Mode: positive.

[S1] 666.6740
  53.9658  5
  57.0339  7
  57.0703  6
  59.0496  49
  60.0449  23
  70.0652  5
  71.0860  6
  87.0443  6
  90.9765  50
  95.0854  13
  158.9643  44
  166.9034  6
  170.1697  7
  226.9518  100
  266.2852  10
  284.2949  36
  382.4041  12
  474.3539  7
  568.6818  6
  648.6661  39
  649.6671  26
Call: Best ion formula, uncertain: C43H88NO3+. Elutes at 6.9 min.

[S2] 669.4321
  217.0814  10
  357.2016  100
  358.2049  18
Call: Formula candidates: C35H61N2O10+, score 0.26. Elutes at 3.7 min.

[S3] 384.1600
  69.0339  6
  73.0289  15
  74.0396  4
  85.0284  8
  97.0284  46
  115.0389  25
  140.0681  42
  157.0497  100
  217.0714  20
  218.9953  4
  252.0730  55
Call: Fragments with one fitting formula: 115.0389 C5H7O3+, 97.0284 C5H5O2+, 85.0284 C4H5O2+, 73.0289 C3H5O2+, 69.0339 C4H5O+. Elutes at 0.7 min.

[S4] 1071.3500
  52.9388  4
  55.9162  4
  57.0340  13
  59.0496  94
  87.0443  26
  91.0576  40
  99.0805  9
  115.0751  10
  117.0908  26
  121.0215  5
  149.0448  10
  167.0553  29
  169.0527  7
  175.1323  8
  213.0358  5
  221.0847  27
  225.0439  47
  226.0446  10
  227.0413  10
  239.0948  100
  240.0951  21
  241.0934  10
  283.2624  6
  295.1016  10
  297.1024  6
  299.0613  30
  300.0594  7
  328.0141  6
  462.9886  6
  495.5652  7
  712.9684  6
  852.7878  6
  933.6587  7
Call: Fragments with one fitting formula: 99.0805 C6H11O+, 87.0443 C4H7O2+, 59.0496 C3H7O+, 57.0340 C3H5O+. Elutes at 6.6 min.

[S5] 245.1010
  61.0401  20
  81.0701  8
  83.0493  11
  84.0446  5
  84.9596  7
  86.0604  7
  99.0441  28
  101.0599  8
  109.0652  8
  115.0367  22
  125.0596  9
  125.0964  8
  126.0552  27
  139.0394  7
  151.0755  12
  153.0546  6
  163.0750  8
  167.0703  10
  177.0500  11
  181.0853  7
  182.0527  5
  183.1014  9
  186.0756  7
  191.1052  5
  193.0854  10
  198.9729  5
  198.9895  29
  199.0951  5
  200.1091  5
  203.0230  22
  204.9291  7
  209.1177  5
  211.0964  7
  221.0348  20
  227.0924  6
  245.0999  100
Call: Best ion formula, uncertain: C9H18NaO6+. A better scan would help confirm this. Elutes at 0.9 min.

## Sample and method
Organism: Homo sapiens
MS platform: Q Exactive
Study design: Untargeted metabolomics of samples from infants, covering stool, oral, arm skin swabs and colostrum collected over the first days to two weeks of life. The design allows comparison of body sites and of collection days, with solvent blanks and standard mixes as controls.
Extract: ethanol-water (9:1)
Time: day 5
Material: feces
Method: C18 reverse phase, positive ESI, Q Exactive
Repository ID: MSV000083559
